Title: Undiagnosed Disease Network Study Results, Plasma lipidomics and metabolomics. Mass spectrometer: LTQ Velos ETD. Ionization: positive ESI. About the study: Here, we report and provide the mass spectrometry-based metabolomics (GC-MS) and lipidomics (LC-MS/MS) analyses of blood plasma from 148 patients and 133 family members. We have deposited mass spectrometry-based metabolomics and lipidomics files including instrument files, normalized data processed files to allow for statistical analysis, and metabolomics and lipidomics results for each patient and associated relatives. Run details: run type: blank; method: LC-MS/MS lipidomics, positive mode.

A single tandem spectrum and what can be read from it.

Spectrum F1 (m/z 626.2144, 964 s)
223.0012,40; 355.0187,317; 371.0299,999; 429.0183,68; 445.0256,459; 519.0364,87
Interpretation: Likely siloxane background ion. This scan alone may not settle the call. (p = 0.93)
